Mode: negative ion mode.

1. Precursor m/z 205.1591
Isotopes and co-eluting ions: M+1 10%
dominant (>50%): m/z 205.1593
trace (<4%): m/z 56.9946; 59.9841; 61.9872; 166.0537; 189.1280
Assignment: Tentative composition C14H21O-. This scan alone may not settle the call. It comes off at 3 s. CE 35.

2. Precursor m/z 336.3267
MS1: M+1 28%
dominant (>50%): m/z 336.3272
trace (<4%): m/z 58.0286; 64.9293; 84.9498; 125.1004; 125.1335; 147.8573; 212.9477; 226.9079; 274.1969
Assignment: C22H42NO-; most likely C22H43NO as [M-H]-. No structure assigned. It comes off at 6 s. CE 35.

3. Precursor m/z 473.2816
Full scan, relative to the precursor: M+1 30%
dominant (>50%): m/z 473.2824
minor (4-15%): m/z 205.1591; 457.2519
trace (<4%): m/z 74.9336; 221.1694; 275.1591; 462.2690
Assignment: Tentative composition C28H42O4P-. This scan alone may not settle the call. It comes off at 9 s. CE 35.

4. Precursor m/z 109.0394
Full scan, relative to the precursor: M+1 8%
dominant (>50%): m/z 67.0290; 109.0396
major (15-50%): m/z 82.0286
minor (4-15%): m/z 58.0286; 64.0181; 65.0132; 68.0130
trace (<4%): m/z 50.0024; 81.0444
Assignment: Losses from the precursor: HCN to 82.0286, C2H2O to 67.0290. No confident formula. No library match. It comes off at 13 s. CE 35.

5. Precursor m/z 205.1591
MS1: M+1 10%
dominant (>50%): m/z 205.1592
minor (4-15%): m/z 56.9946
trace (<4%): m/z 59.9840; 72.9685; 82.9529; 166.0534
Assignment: Tentative composition C14H21O-. This scan alone may not settle the call. It comes off at 14 s. CE 35.

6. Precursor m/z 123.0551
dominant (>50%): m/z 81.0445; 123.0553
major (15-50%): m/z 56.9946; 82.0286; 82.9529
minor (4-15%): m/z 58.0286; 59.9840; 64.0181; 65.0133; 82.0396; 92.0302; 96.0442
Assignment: Losses from the precursor: HCN to 96.0442, C2H2O to 81.0445. No confident formula. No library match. It comes off at 16 s. CE 35.

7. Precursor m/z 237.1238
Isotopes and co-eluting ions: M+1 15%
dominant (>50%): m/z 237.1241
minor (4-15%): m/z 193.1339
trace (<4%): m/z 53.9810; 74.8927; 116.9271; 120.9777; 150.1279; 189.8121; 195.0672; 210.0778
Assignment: Tentative composition C12H17N2O3-. It comes off at 17 s. CE 35.

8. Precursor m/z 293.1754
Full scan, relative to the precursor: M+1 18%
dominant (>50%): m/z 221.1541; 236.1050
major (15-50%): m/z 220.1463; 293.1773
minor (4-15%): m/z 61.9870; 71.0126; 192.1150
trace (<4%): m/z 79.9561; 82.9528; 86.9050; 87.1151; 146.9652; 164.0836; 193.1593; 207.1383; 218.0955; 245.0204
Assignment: Composition C17H25O4-; not identified further. This scan alone may not settle the call. It comes off at 18 s. CE 35.

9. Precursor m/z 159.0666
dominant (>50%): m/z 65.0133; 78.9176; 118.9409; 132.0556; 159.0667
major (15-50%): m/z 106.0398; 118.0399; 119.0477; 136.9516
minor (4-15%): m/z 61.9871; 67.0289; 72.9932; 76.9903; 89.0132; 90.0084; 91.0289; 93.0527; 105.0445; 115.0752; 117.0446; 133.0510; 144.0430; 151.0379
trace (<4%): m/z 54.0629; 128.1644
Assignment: Tentative composition C8H7N4-. This scan alone may not settle the call. It comes off at 19 s. CE 35.

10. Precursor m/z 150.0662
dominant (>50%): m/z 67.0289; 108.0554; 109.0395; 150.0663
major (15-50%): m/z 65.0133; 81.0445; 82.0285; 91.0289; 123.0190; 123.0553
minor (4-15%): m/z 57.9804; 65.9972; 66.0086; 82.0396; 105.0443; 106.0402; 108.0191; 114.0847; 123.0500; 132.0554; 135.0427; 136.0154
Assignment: Losses from the precursor: HCN to 123.0553, C2H2O to 108.0554. No confident formula. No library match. It comes off at 21 s. CE 35.

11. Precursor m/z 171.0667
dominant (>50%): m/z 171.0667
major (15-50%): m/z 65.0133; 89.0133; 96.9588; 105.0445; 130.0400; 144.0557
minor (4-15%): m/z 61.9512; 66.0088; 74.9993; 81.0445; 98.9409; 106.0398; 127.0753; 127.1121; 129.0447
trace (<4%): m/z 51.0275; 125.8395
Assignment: Tentative composition C9H7N4-. This spectrum alone may not be enough to confirm it. The spectrum may be mixed. It comes off at 21 s. CE 35.

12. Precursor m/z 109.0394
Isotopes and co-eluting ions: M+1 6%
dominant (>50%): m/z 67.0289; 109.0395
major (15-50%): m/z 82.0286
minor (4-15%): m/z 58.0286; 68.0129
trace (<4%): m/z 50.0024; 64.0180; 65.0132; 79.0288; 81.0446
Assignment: Losses from the precursor: HCN to 82.0286, C2H2O to 67.0289. No confident formula. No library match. It comes off at 24 s. CE 35.

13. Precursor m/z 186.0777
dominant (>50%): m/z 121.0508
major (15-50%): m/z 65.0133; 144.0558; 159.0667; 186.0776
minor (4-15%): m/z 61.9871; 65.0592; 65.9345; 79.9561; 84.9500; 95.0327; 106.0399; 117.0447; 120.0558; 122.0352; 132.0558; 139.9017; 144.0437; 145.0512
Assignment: Composition C9H8N5-; not identified further. This scan alone may not settle the call. It comes off at 25 s. CE 35.

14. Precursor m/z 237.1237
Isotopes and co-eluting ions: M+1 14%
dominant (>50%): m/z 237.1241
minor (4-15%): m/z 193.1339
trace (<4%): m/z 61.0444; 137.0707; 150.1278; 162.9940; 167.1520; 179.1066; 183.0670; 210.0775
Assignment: Tentative composition C12H17N2O3-. It comes off at 28 s. CE 35.

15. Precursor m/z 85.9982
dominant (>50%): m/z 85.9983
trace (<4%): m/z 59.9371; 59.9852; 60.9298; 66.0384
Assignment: Reads as inorganic or metal-containing ion. The spectrum may be mixed. It comes off at 28 s. CE 35.

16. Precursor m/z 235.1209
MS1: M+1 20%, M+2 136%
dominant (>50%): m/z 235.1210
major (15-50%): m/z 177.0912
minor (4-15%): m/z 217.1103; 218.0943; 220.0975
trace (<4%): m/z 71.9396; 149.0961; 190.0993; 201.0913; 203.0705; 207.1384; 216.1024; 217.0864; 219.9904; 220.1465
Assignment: Losses from the precursor: NH3 to 218.0943, H2O to 217.1103. No confident formula. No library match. It comes off at 32 s. CE 35.

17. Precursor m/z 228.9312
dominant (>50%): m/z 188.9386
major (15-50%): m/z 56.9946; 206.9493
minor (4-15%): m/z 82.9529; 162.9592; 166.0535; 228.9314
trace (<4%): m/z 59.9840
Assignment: Reads as inorganic or metal-containing ion. It comes off at 33 s. CE 35.

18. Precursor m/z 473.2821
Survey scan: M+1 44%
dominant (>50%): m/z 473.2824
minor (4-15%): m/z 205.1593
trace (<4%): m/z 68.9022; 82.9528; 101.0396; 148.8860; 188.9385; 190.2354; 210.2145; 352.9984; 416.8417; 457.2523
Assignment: Tentative composition C28H42O4P-. This scan alone may not settle the call. It comes off at 35 s. CE 35.

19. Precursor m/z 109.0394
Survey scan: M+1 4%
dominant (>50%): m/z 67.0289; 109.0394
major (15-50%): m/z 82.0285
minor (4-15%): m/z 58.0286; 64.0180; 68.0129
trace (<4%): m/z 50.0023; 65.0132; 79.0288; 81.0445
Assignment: Losses from the precursor: HCN to 82.0285, C2H2O to 67.0289. No confident formula. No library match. It comes off at 36 s. CE 35.

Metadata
Instrument: Q Exactive
This injection: method: HILIC negative mode DDA; material: marine particulate matter on filter; time: 48 hours; setting: Puget Sound seawater, 8 m depth, summer; treatment: 13C7,15N-labelled homarine; latitude and longitude as deposited: 48.15 N, 123.01 W; dose: 90 nM
Study: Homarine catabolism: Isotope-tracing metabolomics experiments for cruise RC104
